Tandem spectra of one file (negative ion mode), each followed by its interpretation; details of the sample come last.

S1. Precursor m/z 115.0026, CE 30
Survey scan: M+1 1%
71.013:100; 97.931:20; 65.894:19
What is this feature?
Best ion formula, uncertain: C4H3O4-. May be an in-source fragment. (p = 0.54). Eluted at 1.9 min.
Fragment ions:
71.013 = C3H3O2- loss of CO2

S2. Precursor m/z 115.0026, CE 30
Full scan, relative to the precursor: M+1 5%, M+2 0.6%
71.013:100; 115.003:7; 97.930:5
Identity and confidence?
Tentatively Fumaric acid, O=C(O)C=CC(=O)O (C4H4O4, [M-H]-). This scan alone may not settle the call. (p = 0.62). Eluted at 1.8 min.
Chance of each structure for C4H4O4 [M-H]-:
62% Fumaric acid, O=C(O)C=CC(=O)O
38% something else
Fragment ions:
71.013 = C3H3O2- loss of CO2
115.003 = C4H3O4- (precursor)

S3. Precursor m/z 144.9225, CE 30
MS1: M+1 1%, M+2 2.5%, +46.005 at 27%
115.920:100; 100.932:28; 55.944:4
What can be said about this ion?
Likely inorganic or metal-containing ion. This scan alone may not settle the call. (p = 0.77). Eluted at 1.8 min.

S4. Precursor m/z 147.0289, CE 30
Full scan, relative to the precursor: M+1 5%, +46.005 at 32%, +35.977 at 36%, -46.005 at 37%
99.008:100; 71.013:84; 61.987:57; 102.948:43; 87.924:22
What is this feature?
Best ion formula, uncertain: C5H7O5-. (p = 0.81). Eluted at 1.8 min.
Fragment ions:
71.013 = C3H3O2- loss of C2H4O3
99.008 = C4H3O3- loss of CH4O2

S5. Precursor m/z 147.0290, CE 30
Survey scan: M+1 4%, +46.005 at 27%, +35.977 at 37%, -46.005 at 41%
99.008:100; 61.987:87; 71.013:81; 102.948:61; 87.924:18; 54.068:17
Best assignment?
Best ion formula, uncertain: C5H7O5-. Some main peaks are unassigned, so the spectrum may be mixed. Eluted at 1.8 min.

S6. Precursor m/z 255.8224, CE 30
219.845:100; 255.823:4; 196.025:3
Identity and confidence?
Likely inorganic or metal-containing ion. (p = 0.80). Eluted at 1.8 min.

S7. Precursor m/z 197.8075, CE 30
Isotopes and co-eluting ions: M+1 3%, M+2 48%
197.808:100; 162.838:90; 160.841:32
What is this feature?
Likely inorganic or metal-containing ion. This scan alone may not settle the call. (p = 0.78). Eluted at 1.8 min.

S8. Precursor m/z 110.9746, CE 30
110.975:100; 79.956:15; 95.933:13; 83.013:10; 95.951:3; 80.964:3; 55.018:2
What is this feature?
[M-H]- of CH4O4S, probably Methyl bisulfate, COS(=O)(=O)O. The spectrum may be mixed. Eluted at 1.9 min.

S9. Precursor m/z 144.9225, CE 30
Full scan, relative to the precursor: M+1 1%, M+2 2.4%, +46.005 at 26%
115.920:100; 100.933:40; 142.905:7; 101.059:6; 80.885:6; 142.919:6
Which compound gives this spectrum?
Likely inorganic or metal-containing ion. (p = 0.80). Eluted at 1.9 min.

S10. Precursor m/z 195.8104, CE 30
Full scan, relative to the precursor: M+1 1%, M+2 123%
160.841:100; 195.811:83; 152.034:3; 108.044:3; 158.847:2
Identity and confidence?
Likely inorganic or metal-containing ion. (p = 0.80). Eluted at 1.8 min.

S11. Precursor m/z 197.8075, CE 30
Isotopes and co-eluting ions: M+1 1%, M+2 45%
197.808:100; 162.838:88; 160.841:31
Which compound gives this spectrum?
Likely inorganic or metal-containing ion. This scan alone may not settle the call. (p = 0.78). Eluted at 1.9 min.

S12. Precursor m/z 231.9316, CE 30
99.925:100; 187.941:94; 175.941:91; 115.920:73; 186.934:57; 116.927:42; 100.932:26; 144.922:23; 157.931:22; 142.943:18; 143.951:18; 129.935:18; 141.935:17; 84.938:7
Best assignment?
Likely inorganic or metal-containing ion. (p = 0.80). Eluted at 1.8 min.

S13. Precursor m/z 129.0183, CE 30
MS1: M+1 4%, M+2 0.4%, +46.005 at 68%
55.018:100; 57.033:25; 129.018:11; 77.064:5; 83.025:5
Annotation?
Best ion formula, uncertain: C5H5O4-. May be an in-source fragment. (p = 0.55). Eluted at 1.9 min.
Fragment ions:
55.018 = C3H3O- loss of C2H2O3
57.033 = C3H5O- loss of C2O3
129.018 = C5H5O4- (precursor)

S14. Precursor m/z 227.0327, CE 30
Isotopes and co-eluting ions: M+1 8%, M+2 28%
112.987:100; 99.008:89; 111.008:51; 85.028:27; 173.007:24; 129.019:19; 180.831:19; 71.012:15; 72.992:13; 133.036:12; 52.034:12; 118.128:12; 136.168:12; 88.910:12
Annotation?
Ion C7H12ClO6-, likely [M+Cl]- of C7H12O6; structure open. Another ion of the same compound would help confirm this. (p = 0.89). Eluted at 1.9 min.
Fragment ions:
71.012 = C3H3O2-
72.992 = C2HO3-
85.028 = C4H5O2-
99.008 = C4H3O3-
111.008 = C5H3O3-
112.987 = C4HO4-
129.019 = C5H5O4- loss of C2H7ClO2

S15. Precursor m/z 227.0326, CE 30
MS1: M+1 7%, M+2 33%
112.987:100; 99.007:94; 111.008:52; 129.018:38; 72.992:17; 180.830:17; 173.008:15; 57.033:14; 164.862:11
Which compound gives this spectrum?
Ion C7H12ClO6-, likely [M+Cl]- of C7H12O6; structure open. Another ion of the same compound would help confirm this. (p = 0.89). Eluted at 1.8 min.
Fragment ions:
57.033 = C3H5O-
72.992 = C2HO3-
99.007 = C4H3O3-
111.008 = C5H3O3-
112.987 = C4HO4-
129.018 = C5H5O4- loss of C2H7ClO2

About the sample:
Species: Arabidopsis thaliana
Acquired on: Thermo Q Exactive HF hybrid Orbitrap
Preparation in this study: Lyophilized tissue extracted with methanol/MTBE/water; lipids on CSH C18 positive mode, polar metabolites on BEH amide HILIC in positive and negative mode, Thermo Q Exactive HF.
Material: plant tissue
Method: HILIC amide, negative mode
Title: Arabidopsis Nit1 knockout metabolomics
